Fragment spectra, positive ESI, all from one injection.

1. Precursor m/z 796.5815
Mz: 184.0727; y: 100; annotation: C5H15NO4P+,
Mz: 243.7411; y: 6,
Mz: 314.8130; y: 6,
Mz: 335.1200; y: 6,
Mz: 409.4805; y: 5,
Mz: 107.1292; y: 5,
Mz: 81.0544; y: 4,
Mz: 58.0820; y: 4
Result: Best ion formula, uncertain: C45H83NO8P+.

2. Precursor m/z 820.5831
Mz: 184.0725; y: 100; annotation: C5H15NO4P+,
Mz: 239.8382; y: 7,
Mz: 300.1954; y: 7; annotation: C19H26NO2+,
Mz: 396.2364; y: 7,
Mz: 177.9162; y: 5
Result: Best ion formula, uncertain: C47H83NO8P+.

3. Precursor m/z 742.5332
Mz: 184.0726; y: 100,
Mz: 146.9812; y: 32; annotation: C2H5NaO4P+,
Mz: 742.5354; y: 26; annotation: precursor,
Mz: 683.4559; y: 24,
Mz: 559.4691; y: 21,
Mz: 86.0963; y: 18; annotation: C5H12N+,
Mz: 348.8312; y: 15,
Mz: 84.8718; y: 13,
Mz: 78.0709; y: 13,
Mz: 80.9494; y: 12
Result: Best ion formula, uncertain: C39H78NNaO8P+.

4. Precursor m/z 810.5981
Mz: 184.0727; y: 100; annotation: C5H15NO4P+,
Mz: 810.5978; y: 6; annotation: precursor,
Mz: 86.0959; y: 1
Result: Likely formula C46H84NO8P ([M+H]+, ion C46H85NO8P+).

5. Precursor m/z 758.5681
Mz: 184.0727; y: 100; annotation: C5H15NO4P+,
Mz: 758.5652; y: 6; annotation: precursor,
Mz: 86.0960; y: 1
Result: Best ion formula, uncertain: C42H81NO8P+. Likely class: Glycerophospholipids.

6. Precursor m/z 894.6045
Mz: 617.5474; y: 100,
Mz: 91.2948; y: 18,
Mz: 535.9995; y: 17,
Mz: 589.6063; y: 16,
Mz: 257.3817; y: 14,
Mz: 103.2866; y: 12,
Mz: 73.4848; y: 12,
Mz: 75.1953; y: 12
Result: Probably PI 37:2, C46H85O13P, as [M+NH4]+.

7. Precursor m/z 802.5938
Mz: 184.0729; y: 100; annotation: C5H15NO4P+,
Mz: 802.5853; y: 20; annotation: precursor,
Mz: 663.3525; y: 15,
Mz: 462.6591; y: 13,
Mz: 224.8165; y: 11,
Mz: 159.8304; y: 11,
Mz: 232.9564; y: 11
Result: Likely formula C44H84NO9P ([M+H]+, ion C44H85NO9P+).

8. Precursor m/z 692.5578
Mz: 184.0726; y: 100; annotation: C5H15NO4P+,
Mz: 692.5555; y: 8; annotation: precursor
Result: Probably LPC 30:0, C38H78NO7P, as [M+H]+. A better scan would help confirm this.

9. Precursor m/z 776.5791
Mz: 184.0729; y: 100; annotation: C5H15NO4P+,
Mz: 591.5265; y: 30,
Mz: 250.2358; y: 12,
Mz: 585.6636; y: 12,
Mz: 83.0344; y: 10,
Mz: 294.7221; y: 10,
Mz: 103.8574; y: 9,
Mz: 86.1186; y: 8,
Mz: 73.8989; y: 7
Result: Best ion formula, uncertain: C42H83NO9P+. Likely class: Glycerophospholipids.

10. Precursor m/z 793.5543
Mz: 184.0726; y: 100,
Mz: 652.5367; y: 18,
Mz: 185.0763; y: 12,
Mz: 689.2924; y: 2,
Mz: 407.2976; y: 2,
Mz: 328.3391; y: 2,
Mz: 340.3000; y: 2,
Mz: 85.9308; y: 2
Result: Best ion formula, uncertain: C45H79NO8P+. What was isolated is the M+1 isotope of that ion.

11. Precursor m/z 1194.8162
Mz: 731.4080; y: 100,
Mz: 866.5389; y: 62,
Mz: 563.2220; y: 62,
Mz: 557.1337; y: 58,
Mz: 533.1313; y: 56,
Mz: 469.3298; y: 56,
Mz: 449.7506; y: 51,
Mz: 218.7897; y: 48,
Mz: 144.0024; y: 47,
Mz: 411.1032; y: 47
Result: Best ion formula, uncertain: C73H112NO12+. Some main peaks are unassigned, so the spectrum may be mixed.

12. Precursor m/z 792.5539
Mz: 184.0727; y: 100; annotation: C5H15NO4P+,
Mz: 651.5300; y: 4,
Mz: 86.0958; y: 1
Result: Best ion formula, uncertain: C45H79NO8P+.

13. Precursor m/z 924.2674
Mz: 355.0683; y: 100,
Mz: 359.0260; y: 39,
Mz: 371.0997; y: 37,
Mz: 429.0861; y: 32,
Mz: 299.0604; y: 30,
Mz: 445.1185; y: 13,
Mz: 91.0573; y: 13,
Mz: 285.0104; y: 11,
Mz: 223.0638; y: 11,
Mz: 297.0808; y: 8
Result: Reads as siloxane background ion.

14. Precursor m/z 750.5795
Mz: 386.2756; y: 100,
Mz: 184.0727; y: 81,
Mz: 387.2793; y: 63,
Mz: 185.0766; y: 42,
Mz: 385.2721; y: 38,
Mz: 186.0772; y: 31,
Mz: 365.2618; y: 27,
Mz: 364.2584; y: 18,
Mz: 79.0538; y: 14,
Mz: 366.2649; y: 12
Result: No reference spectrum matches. No formula scored well.

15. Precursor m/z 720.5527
Mz: 184.0727; y: 100; annotation: C5H15NO4P+,
Mz: 720.5500; y: 7; annotation: precursor
Result: Likely formula C39H78NO8P ([M+H]+, ion C39H79NO8P+). A better scan would help confirm this.

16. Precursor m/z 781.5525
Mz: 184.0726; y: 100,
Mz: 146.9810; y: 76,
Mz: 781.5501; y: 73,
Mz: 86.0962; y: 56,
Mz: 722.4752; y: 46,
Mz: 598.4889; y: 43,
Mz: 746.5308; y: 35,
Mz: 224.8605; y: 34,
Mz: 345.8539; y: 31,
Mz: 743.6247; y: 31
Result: Best ion formula, uncertain: C42H80NNaO8P+. What was isolated is the M+1 isotope of that ion.

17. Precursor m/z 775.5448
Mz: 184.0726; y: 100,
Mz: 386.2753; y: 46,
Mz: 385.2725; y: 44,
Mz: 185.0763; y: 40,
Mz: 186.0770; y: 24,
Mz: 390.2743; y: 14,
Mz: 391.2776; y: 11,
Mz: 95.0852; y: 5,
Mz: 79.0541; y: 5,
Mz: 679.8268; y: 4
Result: The ion is C45H77NO7P+. What was isolated is the M+1 isotope of that ion.

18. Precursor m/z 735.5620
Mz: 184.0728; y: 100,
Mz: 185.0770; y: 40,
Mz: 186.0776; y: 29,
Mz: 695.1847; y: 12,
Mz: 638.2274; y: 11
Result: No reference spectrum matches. Formula candidates: C39H80N2O8P+ (score 0.08, explains 76%).

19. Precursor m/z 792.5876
Mz: 184.0727; y: 100; annotation: C5H15NO4P+,
Mz: 792.5883; y: 5; annotation: precursor,
Mz: 651.5334; y: 3,
Mz: 86.0959; y: 2
Result: Likely formula C46H82NO7P ([M+H]+, ion C46H83NO7P+).

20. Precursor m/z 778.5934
Mz: 184.0726; y: 100; annotation: C5H15NO4P+,
Mz: 778.5947; y: 12; annotation: precursor,
Mz: 593.5370; y: 3,
Mz: 86.0960; y: 3,
Mz: 637.5112; y: 3,
Mz: 184.0483; y: 2,
Mz: 252.1670; y: 2,
Mz: 108.9687; y: 1,
Mz: 592.6856; y: 1,
Mz: 104.1065; y: 1
Result: Best ion formula, uncertain: C42H85NO9P+.

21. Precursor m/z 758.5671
Mz: 184.0727; y: 100; annotation: C5H15NO4P+,
Mz: 758.5664; y: 6; annotation: precursor,
Mz: 86.0961; y: 1
Result: Best ion formula, uncertain: C42H81NO8P+.

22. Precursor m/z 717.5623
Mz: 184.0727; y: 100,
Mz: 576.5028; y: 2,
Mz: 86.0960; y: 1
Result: Probably PC O-32:2, C40H78NO7P, as [M+H]+. What was isolated is the M+1 isotope of that ion.

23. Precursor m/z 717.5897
Mz: 184.0727; y: 100; annotation: C5H15NO4P+,
Mz: 576.5063; y: 2
Result: Probably SM 35:1;O2, C40H81N2O6P, as [M+H]+.

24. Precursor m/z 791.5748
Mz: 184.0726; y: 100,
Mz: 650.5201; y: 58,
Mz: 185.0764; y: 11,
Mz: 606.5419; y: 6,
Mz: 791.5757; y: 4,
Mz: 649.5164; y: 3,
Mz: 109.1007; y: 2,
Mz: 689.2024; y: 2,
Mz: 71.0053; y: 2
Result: Tentatively the lipid PC O-38:7 (C46H80NO7P, [M+H]+). What was isolated is the M+1 isotope of that ion.

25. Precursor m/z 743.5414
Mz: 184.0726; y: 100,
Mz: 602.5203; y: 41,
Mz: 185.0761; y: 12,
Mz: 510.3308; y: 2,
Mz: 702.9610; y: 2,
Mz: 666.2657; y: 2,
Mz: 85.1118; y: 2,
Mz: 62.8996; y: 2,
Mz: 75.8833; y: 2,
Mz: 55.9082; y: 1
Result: The ion is C41H77NO8P+. What was isolated is the M+1 isotope of that ion.

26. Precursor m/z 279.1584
Mz: 149.0228; y: 100; annotation: C8H5O3+,
Mz: 57.0700; y: 21; annotation: C4H9+,
Mz: 167.0333; y: 3,
Mz: 205.0849; y: 2,
Mz: 209.0799; y: 1
Result: [M+H]+ of C16H22O4; a weak lead is Dibutyl phthalate, CCCCOC(=O)c1ccccc1C(=O)OCCCC or something close to it.
Candidates for C16H22O4 [M+H]+, with the chance of each: 0.55 Dibutyl phthalate, CCCCOC(=O)c1ccccc1C(=O)OCCCC; 0.11 Diisobutyl phthalate, CC(C)COC(=O)c1ccccc1C(=O)OCC(C)C; 0.34 other

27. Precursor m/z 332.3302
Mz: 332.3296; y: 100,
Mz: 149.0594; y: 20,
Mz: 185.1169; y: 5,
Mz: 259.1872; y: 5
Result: Best ion formula, uncertain: C23H42N+.

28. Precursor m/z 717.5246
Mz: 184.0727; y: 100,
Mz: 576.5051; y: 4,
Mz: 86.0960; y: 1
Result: Best ion formula, uncertain: C39H75NO8P+.

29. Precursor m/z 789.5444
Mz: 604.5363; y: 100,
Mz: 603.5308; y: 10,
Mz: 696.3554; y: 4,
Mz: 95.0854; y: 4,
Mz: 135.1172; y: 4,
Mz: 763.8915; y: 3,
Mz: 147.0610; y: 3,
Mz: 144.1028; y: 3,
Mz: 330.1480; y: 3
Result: Best ion formula, uncertain: C46H78O8P+. Another ion of the same compound would help confirm this.

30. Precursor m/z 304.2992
Mz: 304.2987; y: 100; annotation: precursor,
Mz: 111.1164; y: 25; annotation: C8H15+,
Mz: 187.8232; y: 9,
Mz: 199.1677; y: 8,
Mz: 57.9441; y: 6
Result: Best ion formula, uncertain: C21H38N+.

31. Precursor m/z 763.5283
Mz: 578.5208; y: 100,
Mz: 577.5183; y: 9; annotation: C37H69O4+,
Mz: 184.0726; y: 7,
Mz: 745.8624; y: 4,
Mz: 361.0648; y: 4,
Mz: 151.1454; y: 4,
Mz: 256.8492; y: 4,
Mz: 100.0768; y: 4,
Mz: 60.9548; y: 3,
Mz: 102.0856; y: 3
Result: Best ion formula, uncertain: C42H77NaO8P+. Another ion of the same compound would help confirm this.

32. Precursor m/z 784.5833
Mz: 184.0728; y: 100; annotation: C5H15NO4P+,
Mz: 784.5809; y: 6; annotation: precursor
Result: Tentatively the lipid PC 36:3 (C44H82NO8P, [M+H]+). A better scan would help confirm this.

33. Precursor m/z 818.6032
Mz: 184.0726; y: 100; annotation: C5H15NO4P+,
Mz: 818.5998; y: 6; annotation: precursor,
Mz: 86.0961; y: 2
Result: Probably PC O-40:7, C48H84NO7P, as [M+H]+.

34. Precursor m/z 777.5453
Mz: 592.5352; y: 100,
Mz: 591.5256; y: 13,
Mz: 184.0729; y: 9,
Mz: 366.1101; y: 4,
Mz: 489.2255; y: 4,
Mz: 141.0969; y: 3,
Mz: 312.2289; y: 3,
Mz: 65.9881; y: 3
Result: The ion is C41H79NO10P+. What was isolated is the M+1 isotope of that ion.

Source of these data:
Organism or sample type: Homo sapiens
MS platform: Thermo Q Exactive Orbitrap
Preparation in this study: Monophasic extraction of cell plates with butanol-methanol 1:1; reversed-phase Acquity CSH C18 (100 x 2.1 mm, 1.7 um) on Q Exactive Orbitrap, positive mode.
Strain: CWR22res
Material: prostate cancer cells
Extract: butanol-methanol 1:1
Genotype: empty vector control
Run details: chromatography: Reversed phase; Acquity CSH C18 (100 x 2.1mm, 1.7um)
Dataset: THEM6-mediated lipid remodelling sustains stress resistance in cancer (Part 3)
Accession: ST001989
